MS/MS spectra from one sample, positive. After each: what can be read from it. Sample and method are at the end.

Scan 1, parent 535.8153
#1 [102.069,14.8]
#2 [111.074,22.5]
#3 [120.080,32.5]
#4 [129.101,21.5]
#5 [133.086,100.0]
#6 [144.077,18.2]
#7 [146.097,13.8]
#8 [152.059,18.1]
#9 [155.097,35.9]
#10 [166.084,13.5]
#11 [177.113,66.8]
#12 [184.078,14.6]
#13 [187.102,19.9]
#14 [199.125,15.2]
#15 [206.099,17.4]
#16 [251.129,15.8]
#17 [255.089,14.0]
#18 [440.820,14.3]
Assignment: Low-mass fragments fit 146.097 C10H12N+. Elutes at 291 s.

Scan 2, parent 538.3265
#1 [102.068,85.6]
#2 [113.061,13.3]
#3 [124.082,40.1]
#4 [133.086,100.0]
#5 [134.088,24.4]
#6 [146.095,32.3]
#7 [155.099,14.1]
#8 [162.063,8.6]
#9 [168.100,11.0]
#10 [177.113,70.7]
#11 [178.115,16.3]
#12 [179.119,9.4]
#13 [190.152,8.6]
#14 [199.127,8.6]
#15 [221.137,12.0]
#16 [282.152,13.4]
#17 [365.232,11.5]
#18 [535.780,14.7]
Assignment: Unassigned. Elutes at 292 s.

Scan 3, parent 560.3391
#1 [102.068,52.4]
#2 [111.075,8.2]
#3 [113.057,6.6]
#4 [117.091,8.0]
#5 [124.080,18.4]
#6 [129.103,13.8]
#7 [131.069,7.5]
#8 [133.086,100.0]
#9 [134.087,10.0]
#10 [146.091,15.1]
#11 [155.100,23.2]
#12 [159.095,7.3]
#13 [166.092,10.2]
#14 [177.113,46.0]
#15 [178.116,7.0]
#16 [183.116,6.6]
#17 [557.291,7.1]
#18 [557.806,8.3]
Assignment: Low-mass fragments fit 146.091 C5H12N3O2+, 129.103 C6H13N2O+. Elutes at 295 s.

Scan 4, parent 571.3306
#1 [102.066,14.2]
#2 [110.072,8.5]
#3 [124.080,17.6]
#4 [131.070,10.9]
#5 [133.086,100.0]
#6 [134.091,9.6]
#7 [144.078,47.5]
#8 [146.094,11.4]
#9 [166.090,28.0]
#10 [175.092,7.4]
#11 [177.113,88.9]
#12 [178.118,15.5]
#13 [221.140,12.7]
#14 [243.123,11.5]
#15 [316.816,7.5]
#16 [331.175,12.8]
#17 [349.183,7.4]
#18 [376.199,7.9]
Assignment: Ion formula probably C26H51O13+. A better scan would help confirm this. Elutes at 295 s.
Fragment ions: 131.070 = C6H11O3+ | 133.086 = C6H13O3+ | 177.113 = C8H17O4+ | 221.140 = C10H21O5+ | 243.123 = C12H19O5+ | 349.183 = C16H29O8+

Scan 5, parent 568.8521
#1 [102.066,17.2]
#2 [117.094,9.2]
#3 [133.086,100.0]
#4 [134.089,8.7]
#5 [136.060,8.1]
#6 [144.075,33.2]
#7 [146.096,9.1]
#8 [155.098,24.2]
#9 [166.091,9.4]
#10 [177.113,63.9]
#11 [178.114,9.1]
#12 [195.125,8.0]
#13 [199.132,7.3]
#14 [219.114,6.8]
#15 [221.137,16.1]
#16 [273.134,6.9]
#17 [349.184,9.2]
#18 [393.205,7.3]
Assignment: Low-mass fragments fit 146.096 C10H12N+, 144.075 C5H10N3O2+. Elutes at 296 s.

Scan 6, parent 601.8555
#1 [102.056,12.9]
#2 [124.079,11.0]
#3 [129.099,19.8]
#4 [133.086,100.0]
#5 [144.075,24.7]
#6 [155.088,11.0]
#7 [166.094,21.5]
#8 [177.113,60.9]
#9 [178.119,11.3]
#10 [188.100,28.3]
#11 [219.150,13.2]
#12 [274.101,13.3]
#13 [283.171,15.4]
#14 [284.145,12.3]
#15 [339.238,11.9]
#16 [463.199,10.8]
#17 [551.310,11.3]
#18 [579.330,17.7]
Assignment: Low-mass fragments fit 144.075 C5H10N3O2+, 102.056 C4H8NO2+. Elutes at 300 s.

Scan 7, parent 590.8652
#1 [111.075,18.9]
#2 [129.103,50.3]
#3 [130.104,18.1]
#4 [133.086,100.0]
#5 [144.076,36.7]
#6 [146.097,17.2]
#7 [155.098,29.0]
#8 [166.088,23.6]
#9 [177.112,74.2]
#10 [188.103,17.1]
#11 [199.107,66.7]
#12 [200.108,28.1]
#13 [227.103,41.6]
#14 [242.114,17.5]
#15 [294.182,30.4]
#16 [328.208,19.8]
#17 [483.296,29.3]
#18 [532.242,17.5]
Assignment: Low-mass fragments fit 146.097 C10H12N+, 129.103 C6H13N2O+. Elutes at 300 s.

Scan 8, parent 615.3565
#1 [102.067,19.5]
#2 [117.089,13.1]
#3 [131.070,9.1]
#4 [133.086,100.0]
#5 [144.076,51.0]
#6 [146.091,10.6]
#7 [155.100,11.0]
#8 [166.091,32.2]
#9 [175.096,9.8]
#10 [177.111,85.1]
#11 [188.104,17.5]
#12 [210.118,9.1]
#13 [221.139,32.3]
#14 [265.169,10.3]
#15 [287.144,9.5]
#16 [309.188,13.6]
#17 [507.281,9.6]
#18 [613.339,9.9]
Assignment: Low-mass fragments fit 146.091 C5H12N3O2+. Elutes at 302 s.

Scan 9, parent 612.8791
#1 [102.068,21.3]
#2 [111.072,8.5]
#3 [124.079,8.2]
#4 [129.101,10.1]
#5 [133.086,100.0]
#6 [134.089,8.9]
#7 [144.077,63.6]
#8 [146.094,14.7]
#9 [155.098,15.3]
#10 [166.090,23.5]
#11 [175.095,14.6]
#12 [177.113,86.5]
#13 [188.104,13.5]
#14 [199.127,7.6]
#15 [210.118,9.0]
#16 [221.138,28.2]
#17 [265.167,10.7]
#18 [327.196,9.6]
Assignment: Unassigned. Elutes at 302 s.

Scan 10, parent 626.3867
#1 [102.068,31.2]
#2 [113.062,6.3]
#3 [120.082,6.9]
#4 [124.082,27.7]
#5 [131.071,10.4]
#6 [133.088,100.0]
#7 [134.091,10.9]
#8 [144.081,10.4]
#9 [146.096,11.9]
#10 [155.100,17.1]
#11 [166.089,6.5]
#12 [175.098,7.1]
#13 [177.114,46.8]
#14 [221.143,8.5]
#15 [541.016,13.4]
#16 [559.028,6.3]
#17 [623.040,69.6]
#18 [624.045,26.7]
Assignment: Low-mass fragments fit 146.096 C10H12N+, 144.081 C10H10N+, 120.082 C8H10N+. Elutes at 305 s.

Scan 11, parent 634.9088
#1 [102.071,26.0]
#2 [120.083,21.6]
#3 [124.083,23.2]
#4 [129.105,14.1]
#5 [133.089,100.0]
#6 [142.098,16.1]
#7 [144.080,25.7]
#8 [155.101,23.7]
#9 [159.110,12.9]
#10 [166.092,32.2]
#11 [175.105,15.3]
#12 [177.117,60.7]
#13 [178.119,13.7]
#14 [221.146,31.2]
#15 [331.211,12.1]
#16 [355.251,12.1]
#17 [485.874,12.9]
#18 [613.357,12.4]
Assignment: Low-mass fragments fit 144.080 C10H10N+. Elutes at 307 s.

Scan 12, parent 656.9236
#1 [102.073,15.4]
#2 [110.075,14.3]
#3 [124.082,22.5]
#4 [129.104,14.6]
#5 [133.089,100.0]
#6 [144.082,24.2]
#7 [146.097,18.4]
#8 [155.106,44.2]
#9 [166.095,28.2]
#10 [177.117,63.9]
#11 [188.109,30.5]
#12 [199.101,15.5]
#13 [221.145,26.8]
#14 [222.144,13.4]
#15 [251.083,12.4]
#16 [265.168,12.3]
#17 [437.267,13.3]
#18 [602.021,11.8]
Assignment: Low-mass fragments fit 146.097 C10H12N+. Elutes at 310 s.

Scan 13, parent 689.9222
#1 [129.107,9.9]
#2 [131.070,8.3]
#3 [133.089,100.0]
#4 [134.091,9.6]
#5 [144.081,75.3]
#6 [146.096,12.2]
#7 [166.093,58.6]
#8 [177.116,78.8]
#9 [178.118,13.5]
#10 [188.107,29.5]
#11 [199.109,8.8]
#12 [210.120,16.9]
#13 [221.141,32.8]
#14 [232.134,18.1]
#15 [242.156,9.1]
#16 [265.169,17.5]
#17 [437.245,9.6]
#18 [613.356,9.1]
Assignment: Low-mass fragments fit 146.096 C10H12N+, 144.081 C10H10N+. Elutes at 311 s.

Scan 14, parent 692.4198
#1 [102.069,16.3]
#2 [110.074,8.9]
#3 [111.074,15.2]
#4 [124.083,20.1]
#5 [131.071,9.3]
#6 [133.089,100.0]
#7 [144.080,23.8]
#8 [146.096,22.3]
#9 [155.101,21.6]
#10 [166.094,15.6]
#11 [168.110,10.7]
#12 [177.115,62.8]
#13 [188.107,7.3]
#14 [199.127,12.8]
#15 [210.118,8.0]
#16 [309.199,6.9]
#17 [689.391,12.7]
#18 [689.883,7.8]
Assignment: Low-mass fragments fit 144.080 C10H10N+. Elutes at 312 s.

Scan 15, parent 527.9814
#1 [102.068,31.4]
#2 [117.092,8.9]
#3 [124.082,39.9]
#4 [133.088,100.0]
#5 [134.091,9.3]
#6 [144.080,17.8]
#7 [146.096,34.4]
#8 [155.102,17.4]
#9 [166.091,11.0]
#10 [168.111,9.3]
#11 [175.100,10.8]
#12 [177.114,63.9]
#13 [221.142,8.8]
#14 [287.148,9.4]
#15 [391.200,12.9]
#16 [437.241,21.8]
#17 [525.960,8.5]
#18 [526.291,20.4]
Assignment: Low-mass fragments fit 146.096 C10H12N+, 117.092 C6H13O2+. Elutes at 324 s.

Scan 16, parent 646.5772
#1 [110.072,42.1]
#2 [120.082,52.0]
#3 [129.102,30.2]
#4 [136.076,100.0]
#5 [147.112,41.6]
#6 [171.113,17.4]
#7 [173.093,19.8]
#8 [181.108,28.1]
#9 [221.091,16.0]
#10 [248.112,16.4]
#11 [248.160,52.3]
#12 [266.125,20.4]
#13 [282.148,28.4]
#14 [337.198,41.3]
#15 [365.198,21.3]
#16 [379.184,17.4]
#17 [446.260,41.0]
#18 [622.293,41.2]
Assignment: Low-mass fragments fit 136.076 C8H10NO+. Elutes at 329 s.

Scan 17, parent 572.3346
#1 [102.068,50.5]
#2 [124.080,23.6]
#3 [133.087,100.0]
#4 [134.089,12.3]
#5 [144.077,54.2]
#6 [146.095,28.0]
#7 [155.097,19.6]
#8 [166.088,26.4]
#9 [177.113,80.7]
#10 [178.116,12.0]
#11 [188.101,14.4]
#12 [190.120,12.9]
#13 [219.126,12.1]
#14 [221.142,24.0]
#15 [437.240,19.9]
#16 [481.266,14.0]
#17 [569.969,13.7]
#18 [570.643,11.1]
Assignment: Tentatively [N-]=[N+]=NCCOCCOCCOCCOCCOCCOCCOCCOCCOCCOCCOCCO (C24H49N3O12, [M+H]+). A better scan would help confirm this. Elutes at 331 s.
Chance of each structure for C24H49N3O12 [M+H]+: [N-]=[N+]=NCCOCCOCCOCCOCCOCCOCCOCCOCCOCCOCCOCCO (0.67) | not listed (0.33)
Fragment ions: 133.087 = C6H13O3+ | 144.077 = C5H10N3O2+ | 146.095 = C10H12N+ | 188.101 = C7H14N3O3+ | 481.266 = C22H41O11+

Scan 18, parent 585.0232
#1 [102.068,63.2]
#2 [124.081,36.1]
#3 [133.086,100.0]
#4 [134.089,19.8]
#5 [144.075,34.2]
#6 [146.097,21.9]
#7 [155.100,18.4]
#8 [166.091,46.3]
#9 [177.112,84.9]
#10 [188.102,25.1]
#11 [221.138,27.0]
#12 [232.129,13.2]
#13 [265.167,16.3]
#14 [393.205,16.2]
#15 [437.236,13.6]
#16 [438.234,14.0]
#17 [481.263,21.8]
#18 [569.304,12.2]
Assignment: Low-mass fragments fit 146.097 C10H12N+, 144.075 C5H10N3O2+. Elutes at 333 s.

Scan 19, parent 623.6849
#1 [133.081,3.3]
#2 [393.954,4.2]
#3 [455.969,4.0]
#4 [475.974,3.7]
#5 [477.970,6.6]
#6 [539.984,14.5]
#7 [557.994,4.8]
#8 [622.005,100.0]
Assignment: Likely inorganic or metal-containing ion. A better scan would help confirm this. Elutes at 337 s.

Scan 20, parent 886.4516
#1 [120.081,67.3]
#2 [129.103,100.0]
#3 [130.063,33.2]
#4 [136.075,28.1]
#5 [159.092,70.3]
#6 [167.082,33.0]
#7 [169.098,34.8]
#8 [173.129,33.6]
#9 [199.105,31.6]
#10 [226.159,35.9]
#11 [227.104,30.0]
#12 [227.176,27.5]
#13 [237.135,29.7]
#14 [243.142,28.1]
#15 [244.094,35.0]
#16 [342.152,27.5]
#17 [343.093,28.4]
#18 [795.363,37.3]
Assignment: Low-mass fragments fit 129.103 C6H13N2O+, 120.081 C8H10N+. Elutes at 364 s.

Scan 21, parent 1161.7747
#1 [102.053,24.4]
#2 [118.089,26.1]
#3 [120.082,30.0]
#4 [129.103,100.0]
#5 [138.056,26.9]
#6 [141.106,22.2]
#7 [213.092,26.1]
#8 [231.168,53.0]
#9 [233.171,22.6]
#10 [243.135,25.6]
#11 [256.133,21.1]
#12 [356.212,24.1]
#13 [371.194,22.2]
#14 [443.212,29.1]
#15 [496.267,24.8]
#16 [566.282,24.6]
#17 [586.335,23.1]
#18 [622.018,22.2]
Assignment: Low-mass fragments fit 129.103 C6H13N2O+, 102.053 C4H8NO2+. Elutes at 366 s.

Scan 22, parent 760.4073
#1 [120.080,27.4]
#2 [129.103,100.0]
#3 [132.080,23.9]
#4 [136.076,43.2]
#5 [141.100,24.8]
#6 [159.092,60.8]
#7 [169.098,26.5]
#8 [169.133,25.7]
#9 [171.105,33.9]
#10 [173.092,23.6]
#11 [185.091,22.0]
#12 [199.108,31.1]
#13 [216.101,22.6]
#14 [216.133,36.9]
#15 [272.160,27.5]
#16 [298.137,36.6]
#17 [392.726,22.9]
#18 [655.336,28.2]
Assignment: Low-mass fragments fit 129.103 C6H13N2O+. Elutes at 370 s.

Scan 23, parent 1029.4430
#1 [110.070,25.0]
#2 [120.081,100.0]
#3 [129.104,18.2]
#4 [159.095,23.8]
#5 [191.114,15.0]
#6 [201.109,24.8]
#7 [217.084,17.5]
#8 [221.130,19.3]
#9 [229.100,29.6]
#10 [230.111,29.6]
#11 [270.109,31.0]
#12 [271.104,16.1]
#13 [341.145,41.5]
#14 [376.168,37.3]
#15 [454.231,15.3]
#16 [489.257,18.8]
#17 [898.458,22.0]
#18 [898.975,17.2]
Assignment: Low-mass fragments fit 120.081 C8H10N+. Elutes at 382 s.

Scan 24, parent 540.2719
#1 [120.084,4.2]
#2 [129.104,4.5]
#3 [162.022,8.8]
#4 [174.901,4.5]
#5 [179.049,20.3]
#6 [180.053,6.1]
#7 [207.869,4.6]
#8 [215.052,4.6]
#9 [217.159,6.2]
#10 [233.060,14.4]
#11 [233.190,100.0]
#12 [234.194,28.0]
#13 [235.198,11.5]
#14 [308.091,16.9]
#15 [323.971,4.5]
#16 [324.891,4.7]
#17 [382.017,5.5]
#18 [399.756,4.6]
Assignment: Ion formula probably C26H42N3O7S+. Elutes at 385 s.
Fragment ions: 120.084 = C5H14NS+ | 162.022 = C5H8NO3S+ | 215.052 = C13H11OS+ | 217.159 = C15H21O+ | 233.190 = C16H25O+ | 308.091 = C10H18N3O6S+

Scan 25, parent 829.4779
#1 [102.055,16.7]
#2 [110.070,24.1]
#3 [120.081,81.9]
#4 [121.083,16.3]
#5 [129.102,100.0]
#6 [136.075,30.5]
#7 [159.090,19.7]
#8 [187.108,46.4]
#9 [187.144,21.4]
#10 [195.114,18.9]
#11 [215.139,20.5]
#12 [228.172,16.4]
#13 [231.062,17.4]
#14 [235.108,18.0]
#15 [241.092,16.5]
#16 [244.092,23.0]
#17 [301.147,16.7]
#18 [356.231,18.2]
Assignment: Low-mass fragments fit 120.081 C8H10N+, 102.055 C4H8NO2+. Elutes at 387 s.

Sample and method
Organism: Homo sapiens
MS platform: maXis
Material: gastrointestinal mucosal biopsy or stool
Method: aqueous extract, maXis
Study: Human dataset
